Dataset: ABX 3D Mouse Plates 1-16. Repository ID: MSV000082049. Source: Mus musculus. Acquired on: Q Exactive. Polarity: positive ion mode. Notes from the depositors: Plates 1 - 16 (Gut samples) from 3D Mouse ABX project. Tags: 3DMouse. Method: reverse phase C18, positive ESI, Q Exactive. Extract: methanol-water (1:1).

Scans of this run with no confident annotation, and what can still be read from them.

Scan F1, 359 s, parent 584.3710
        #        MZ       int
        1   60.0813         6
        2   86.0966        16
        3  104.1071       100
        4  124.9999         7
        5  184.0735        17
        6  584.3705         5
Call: Best ion formula, uncertain: C31H55NO7P+. Confidence 0.78.
Annotated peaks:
- 60.0813 = C3H10N+
- 86.0966 = C5H12N+
- 104.1071 = C5H14NO+
- 124.9999 = C2H6O4P+
- 184.0735 = C5H15NO4P+
- 584.3705 = precursor

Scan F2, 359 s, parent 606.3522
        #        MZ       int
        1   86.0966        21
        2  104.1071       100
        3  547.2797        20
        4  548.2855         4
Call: A weak lead: LPC 23:5, C31H54NO7P, [M+Na]+. Confidence 0.53.
Annotated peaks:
- 86.0966 = C5H12N+
- 104.1071 = C5H14NO+
- 547.2797 = C28H45NaO7P+ loss of C3H9N

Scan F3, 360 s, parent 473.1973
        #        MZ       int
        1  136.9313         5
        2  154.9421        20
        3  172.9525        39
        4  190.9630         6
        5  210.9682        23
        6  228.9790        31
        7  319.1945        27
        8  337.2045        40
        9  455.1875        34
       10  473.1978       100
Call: Losses from the precursor: H2O to 455.1875.

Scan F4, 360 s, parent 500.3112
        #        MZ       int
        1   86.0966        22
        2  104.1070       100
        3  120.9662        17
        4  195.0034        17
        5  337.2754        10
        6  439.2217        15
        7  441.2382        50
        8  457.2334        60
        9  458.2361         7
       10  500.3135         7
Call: A weak lead: LPC O-16:2, C24H48NO6P, [M+Na]+. Confidence 0.59.
Annotated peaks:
- 86.0966 = C5H12N+
- 104.1070 = C5H14NO+
- 195.0034 = C3H9NaO6P+
- 441.2382 = C21H39NaO6P+ loss of C3H9N
- 500.3135 = precursor

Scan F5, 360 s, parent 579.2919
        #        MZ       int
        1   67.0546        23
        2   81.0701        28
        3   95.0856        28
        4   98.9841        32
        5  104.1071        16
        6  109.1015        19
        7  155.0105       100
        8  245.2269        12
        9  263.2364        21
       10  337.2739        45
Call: Best ion formula, uncertain: C27H48O11P+. Confidence 0.81.
Annotated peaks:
- 67.0546 = C5H7+
- 81.0701 = C6H9+
- 95.0856 = C7H11+
- 98.9841 = H4O4P+
- 109.1015 = C8H13+
- 155.0105 = C3H8O5P+
- 245.2269 = C18H29+
- 263.2364 = C18H31O+
- 337.2739 = C21H37O3+

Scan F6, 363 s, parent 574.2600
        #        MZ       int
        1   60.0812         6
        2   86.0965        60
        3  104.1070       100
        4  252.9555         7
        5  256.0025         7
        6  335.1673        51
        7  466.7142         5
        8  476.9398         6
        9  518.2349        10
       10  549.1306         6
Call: Small ions: 104.1070 C5H14NO+, 86.0965 C5H12N+, 60.0812 C3H10N+. Commonly read as 104.1070 (choline), 86.0965 (leucine or isoleucine immonium), though other structures fit.

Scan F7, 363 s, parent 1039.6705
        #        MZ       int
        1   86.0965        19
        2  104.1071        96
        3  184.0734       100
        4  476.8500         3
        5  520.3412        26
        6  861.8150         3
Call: Best ion formula, uncertain: C52H101N2O14P2+. Confidence 0.80.
Annotated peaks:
- 86.0965 = C5H12N+
- 104.1071 = C5H14NO+
- 184.0734 = C5H15NO4P+

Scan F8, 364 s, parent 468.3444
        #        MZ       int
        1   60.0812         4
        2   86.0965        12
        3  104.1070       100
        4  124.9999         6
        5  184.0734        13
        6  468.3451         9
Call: Probably LPC O-15:0, C23H50NO6P, as [M+H]+. Confidence 0.84.
Annotated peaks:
- 86.0965 = C5H12N+
- 104.1070 = C5H14NO+
- 124.9999 = C2H6O4P+
- 184.0734 = C5H15NO4P+
- 468.3451 = precursor

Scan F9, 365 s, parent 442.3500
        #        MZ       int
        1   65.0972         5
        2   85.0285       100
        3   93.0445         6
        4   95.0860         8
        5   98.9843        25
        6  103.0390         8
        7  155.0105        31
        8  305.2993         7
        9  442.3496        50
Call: Small ions: 103.0390 C4H7O3+, 95.0860 C7H11+, 93.0445 C5H5N2+, 85.0285 C4H5O2+. Ranked ion formulas (unconfirmed): C23H49NNaO5+, score 0.11.

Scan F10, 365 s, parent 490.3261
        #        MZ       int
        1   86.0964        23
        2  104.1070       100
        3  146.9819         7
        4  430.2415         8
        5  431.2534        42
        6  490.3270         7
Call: Probably LPC O-15:0, C23H50NO6P, as [M+Na]+. Confidence 0.72.
Annotated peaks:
- 86.0964 = C5H12N+
- 104.1070 = C5H14NO+
- 146.9819 = C2H5NaO4P+
- 431.2534 = C20H41NaO6P+ loss of C3H9N
- 490.3270 = precursor

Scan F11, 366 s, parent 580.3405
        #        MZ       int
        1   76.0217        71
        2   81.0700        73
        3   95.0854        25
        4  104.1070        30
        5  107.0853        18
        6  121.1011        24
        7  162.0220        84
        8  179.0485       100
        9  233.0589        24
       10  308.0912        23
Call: Ion C30H50N3O6S+, likely [M+H]+ of C30H49N3O6S; structure open. Likely class: Carboxylic acids and derivatives. Confidence 0.88.
Structure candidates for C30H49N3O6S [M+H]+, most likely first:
- CC(C)=CCCC(C)=CCCC(C)=CCCC(C)=CCSCC(NC(=O)CCC(N)C(=O)O)C(=O)NCC(=O)O, p=0.47
- CC(C)=CCCC(C)=CCCC(C)=CCCC(C)=CCNC(CCC(=O)NC(CS)C(=O)NCC(=O)O)C(=O)O, p=0.14
- something else, p=0.39
Annotated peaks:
- 76.0217 = C2H6NS+
- 81.0700 = C6H9+
- 95.0854 = C7H11+
- 104.1070 = C5H14NO+
- 107.0853 = C8H11+
- 121.1011 = C9H13+
- 162.0220 = C5H8NO3S+
- 233.0589 = C8H13N2O4S+

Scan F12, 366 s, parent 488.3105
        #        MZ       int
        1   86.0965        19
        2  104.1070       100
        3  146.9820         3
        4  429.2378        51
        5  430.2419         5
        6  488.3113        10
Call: Ion C23H48NNaO6P+, likely [M+Na]+ of C23H48NO6P; structure open. Confidence 0.97.
Annotated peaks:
- 86.0965 = C5H12N+
- 104.1070 = C5H14NO+
- 429.2378 = C20H39NaO6P+ loss of C3H9N
- 488.3113 = precursor

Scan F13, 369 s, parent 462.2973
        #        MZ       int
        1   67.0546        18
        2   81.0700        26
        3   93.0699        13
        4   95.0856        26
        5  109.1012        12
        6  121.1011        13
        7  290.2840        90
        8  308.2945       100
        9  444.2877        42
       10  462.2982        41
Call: Probably LPE O-18:3, C23H44NO6P, as [M+H]+. Confidence 0.85.
Annotated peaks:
- 67.0546 = C5H7+
- 81.0700 = C6H9+
- 93.0699 = C7H9+
- 95.0856 = C7H11+
- 109.1012 = C8H13+
- 121.1011 = C9H13+
- 290.2840 = C20H36N+
- 308.2945 = C20H38NO+
- 444.2877 = C23H43NO5P+ loss of H2O
- 462.2982 = precursor

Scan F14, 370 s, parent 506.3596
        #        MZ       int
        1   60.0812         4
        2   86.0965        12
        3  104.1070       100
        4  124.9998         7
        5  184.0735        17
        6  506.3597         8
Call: Probably LPC O-18:2, C26H52NO6P, as [M+H]+. Confidence 0.78.
Annotated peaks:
- 60.0812 = C3H10N+
- 86.0965 = C5H12N+
- 104.1070 = C5H14NO+
- 124.9998 = C2H6O4P+
- 184.0735 = C5H15NO4P+
- 506.3597 = precursor

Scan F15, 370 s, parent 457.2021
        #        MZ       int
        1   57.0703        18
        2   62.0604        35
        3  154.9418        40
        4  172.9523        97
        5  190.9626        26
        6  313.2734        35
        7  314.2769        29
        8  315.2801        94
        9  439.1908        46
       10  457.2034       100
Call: Small ions: 62.0604 C2H8NO+, 57.0703 C4H9+.

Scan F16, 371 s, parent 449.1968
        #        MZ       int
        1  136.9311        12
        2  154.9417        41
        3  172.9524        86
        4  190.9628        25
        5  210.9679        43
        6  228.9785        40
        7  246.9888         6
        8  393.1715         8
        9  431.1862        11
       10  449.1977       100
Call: Losses from the precursor: H2O to 431.1862. Ranked ion formulas (unconfirmed): C22H34NaO6S+, score 0.19.

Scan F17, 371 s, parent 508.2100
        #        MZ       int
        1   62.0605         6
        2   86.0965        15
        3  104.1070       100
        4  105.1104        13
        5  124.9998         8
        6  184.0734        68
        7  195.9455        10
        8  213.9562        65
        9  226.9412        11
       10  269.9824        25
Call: Small ions: 104.1070 C5H14NO+, 86.0965 C5H12N+, 62.0605 C2H8NO+. Commonly read as 104.1070 (choline), though other structures fit.

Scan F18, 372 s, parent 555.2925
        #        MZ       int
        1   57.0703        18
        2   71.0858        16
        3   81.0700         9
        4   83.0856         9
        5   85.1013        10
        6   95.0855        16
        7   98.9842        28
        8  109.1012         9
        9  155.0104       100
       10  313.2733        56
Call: Probably LPI 16:0, C25H49O12P, as [M+H-H2O]+. Confidence 0.83.
Annotated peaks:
- 57.0703 = C4H9+
- 71.0858 = C5H11+
- 81.0700 = C6H9+
- 83.0856 = C6H11+
- 85.1013 = C6H13+
- 95.0855 = C7H11+
- 98.9842 = H4O4P+
- 109.1012 = C8H13+
- 155.0104 = C3H8O5P+
- 313.2733 = C19H37O3+

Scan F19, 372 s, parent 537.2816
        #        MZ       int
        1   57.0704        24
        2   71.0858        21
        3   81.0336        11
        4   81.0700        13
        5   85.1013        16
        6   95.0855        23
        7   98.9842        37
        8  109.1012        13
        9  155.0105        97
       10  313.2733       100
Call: A weak lead: LPI 16:0, C25H49O12P, [M+H-2H2O]+. This ion alone may not settle the call. Confidence 0.53.
Annotated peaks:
- 57.0704 = C4H9+
- 71.0858 = C5H11+
- 81.0336 = C5H5O+
- 81.0700 = C6H9+
- 85.1013 = C6H13+
- 95.0855 = C7H11+
- 98.9842 = H4O4P+
- 109.1012 = C8H13+
- 155.0105 = C3H8O5P+
- 313.2733 = C19H37O3+

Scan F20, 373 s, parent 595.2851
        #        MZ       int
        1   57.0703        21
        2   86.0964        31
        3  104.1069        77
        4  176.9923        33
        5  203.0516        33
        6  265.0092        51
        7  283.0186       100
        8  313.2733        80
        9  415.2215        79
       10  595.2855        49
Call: Losses from the precursor: C6H12O6 to 415.2215. Small ions: 104.1069 C5H14NO+, 86.0964 C5H12N+, 57.0703 C4H9+. Commonly read as 104.1069 (choline), 86.0964 (leucine or isoleucine immonium), though other structures fit.

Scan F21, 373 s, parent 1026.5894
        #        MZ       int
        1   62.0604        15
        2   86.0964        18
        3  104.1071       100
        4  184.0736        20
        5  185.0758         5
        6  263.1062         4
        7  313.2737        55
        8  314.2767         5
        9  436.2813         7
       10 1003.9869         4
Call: Small ions: 104.1071 C5H14NO+, 86.0964 C5H12N+, 62.0604 C2H8NO+. Commonly read as 104.1071 (choline), though other structures fit.

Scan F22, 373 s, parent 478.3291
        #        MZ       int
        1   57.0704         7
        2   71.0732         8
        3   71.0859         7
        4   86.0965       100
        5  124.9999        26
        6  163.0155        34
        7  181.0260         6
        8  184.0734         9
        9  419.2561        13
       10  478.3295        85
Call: Probably LPC 16:0, C24H50NO7P, as [M+H-H2O]+. Confidence 0.73.
Annotated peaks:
- 57.0704 = C4H9+
- 71.0859 = C5H11+
- 86.0965 = C5H12N+
- 124.9999 = C2H6O4P+
- 163.0155 = C5H8O4P+
- 181.0260 = C5H10O5P+
- 184.0734 = C5H15NO4P+
- 419.2561 = C21H40O6P+ loss of C3H9N
- 478.3295 = precursor

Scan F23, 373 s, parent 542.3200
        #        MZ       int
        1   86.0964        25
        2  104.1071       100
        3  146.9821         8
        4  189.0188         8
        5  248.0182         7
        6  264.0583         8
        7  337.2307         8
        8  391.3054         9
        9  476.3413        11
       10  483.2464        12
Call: A weak lead: LPC 18:2, C26H50NO7P, [M+Na]+. Confidence 0.69.
Annotated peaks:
- 86.0964 = C5H12N+
- 104.1071 = C5H14NO+
- 146.9821 = C2H5NaO4P+

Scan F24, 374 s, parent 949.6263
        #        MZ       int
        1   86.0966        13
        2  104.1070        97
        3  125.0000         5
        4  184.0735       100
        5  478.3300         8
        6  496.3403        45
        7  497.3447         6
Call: Small ions: 104.1070 C5H14NO+, 86.0966 C5H12N+. Commonly read as 104.1070 (choline), though other structures fit.

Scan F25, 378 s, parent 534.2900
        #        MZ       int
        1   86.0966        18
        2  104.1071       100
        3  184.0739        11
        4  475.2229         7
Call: Small ions: 104.1071 C5H14NO+, 86.0966 C5H12N+. Commonly read as 104.1071 (choline), though other structures fit. Ranked ion formulas (unconfirmed): C25H44NO11+, score 0.69.

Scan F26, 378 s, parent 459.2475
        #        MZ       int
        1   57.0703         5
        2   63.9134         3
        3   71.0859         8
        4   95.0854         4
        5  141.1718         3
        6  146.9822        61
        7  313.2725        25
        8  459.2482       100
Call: Best ion formula, uncertain: C21H41NaO7P+. Likely class: Glycerophospholipids. Confidence 0.59.
Structure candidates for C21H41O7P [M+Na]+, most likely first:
- CCCCCCCCCCCCCCCC(=O)OCC(O)COP1(=O)OCCO1 (in silico), p=0.12
- something else, p=0.88
Annotated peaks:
- 57.0703 = C4H9+
- 71.0859 = C5H11+
- 95.0854 = C7H11+
- 146.9822 = C2H5NaO4P+
- 459.2482 = precursor

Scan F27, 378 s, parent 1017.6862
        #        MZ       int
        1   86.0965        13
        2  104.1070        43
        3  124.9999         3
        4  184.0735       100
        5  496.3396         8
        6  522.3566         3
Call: Small ions: 104.1070 C5H14NO+, 86.0965 C5H12N+. Commonly read as 104.1070 (choline), though other structures fit.

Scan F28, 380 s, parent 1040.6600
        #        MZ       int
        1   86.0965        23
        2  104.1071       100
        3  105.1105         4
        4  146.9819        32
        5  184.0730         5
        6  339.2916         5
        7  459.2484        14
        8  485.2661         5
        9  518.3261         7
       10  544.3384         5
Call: Small ions: 104.1071 C5H14NO+, 86.0965 C5H12N+. Commonly read as 104.1071 (choline), though other structures fit.

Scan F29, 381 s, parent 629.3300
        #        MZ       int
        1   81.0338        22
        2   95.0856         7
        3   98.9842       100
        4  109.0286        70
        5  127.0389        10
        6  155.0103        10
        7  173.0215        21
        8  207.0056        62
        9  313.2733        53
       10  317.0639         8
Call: Ranked ion formulas (unconfirmed): C28H54O13P+, score 0.66; C33H50NaO10+, score 0.16; C29H50N4O9P+, score 0.09. The first would be C28H53O13P as [M+H]+. If C28H54O13P+: main product ions: 317.0639 C9H18O10P+, 313.2733 C19H37O3+, 207.0056 C6H8O6P+, 173.0215 C3H10O6P+, 155.0103 C3H8O5P+, 127.0389 C6H7O3+, 109.0286 C6H5O2+, 98.9842 H4O4P+, 95.0856 C7H11+, 81.0338 C5H5O+.

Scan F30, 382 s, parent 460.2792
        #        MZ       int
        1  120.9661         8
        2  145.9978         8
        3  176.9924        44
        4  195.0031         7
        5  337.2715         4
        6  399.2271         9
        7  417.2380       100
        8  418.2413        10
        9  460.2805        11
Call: A weak lead: LPE O-16:1, C21H44NO6P, [M+Na]+. Confidence 0.54.
Annotated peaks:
- 145.9978 = C2H6NNaO3P+
- 176.9924 = C3H7NaO5P+
- 195.0031 = C3H9NaO6P+
- 399.2271 = C19H37NaO5P+ loss of C2H7NO
- 417.2380 = C19H39NaO6P+ loss of C2H5N
- 460.2805 = precursor
